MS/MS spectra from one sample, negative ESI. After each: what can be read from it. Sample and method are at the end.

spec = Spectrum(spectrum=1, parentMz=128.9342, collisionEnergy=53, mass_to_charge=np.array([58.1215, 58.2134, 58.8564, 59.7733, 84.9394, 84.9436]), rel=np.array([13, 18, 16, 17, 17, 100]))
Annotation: Reads as inorganic or metal-containing ion. A better scan would help confirm this. Estimated probability 0.78. Eluted at 4.0 min.

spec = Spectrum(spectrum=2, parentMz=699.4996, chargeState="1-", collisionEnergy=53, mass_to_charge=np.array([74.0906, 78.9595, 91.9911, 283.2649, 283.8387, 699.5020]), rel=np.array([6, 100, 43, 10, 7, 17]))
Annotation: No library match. Tentative formulas, best first: C38H73N2O5P2- (79% of fragment height). Eluted at 4.0 min.

spec = Spectrum(spectrum=3, parentMz=671.4660, chargeState="1-", collisionEnergy=53, mass_to_charge=np.array([78.9596, 91.9925, 134.8811, 147.8741, 428.8319, 671.4596]), rel=np.array([100, 28, 7, 7, 8, 13]), assignment=["O3P-", "", "", "", "", "precursor"])
Annotation: A weak lead: PA 34:2, C37H69O8P, [M-H]-. Estimated probability 0.64. Eluted at 4.0 min.

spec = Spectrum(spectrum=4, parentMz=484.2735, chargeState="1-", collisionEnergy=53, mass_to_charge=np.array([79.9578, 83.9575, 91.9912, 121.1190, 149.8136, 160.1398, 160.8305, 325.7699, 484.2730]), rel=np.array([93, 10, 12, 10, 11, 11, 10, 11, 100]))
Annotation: Tentatively CC(CC(=O)NCCS(=O)(=O)O)C1CCC2C3C(O)CC4CC(O)CCC4(C)C3CCC12C or a related isomer (C25H43NO6S, [M-H]-). A better scan would help confirm this. Estimated probability 0.67. Eluted at 4.0 min.
Chance of each structure for C25H43NO6S [M-H]-: 0.10 CC(CC(=O)NCCS(=O)(=O)O)C1CCC2C3C(O)CC4CC(O)CCC4(C)C3CCC12C; 0.04 CC12CCC(O)CC1CCC1C2CC(O)C2(C)C(CCCC(=O)NCCS(=O)(=O)O)CCC12; 0.86 other

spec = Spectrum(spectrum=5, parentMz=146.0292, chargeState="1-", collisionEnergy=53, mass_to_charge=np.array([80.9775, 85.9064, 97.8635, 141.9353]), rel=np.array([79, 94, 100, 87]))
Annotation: Reads as inorganic or metal-containing ion. Estimated probability 0.65. Eluted at 4.0 min.

spec = Spectrum(spectrum=6, parentMz=194.9976, collisionEnergy=53, mass_to_charge=np.array([59.0139, 71.0140, 80.9660, 91.9904, 115.1037, 115.9768]), rel=np.array([100, 57, 82, 69, 35, 38]), assignment=["C2H3O2-", "C3H3O2-", "HO3S-", "", "", ""])
Annotation: Likely formula C5H8O6S ([M-H]-, ion C5H7O6S-). Estimated probability 0.74. The spectrum may be mixed. Eluted at 4.0 min.

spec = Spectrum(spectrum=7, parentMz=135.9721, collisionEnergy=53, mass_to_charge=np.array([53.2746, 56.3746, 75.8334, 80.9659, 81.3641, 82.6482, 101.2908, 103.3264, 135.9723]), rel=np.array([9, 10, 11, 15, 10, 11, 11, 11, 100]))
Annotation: Reads as inorganic or metal-containing ion. A better scan would help confirm this. Estimated probability 0.78. Eluted at 4.1 min.

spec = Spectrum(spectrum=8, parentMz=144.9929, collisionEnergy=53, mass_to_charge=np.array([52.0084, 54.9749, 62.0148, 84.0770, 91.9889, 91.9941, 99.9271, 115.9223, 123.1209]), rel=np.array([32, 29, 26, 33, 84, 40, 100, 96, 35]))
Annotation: Reads as inorganic or metal-containing ion. A better scan would help confirm this. Estimated probability 0.78. The spectrum may be mixed. Eluted at 4.1 min.

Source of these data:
Instrument: Thermo Q Exactive Orbitrap
Run type: pooled QC
Sample metadata: material: Duodenum; chromatography: HILIC; Merck SeQuant ZIC-HILIC (150 x 2.1 mm, 5 µm); treatment group: Quality Control; sample source: Quality Control
Title: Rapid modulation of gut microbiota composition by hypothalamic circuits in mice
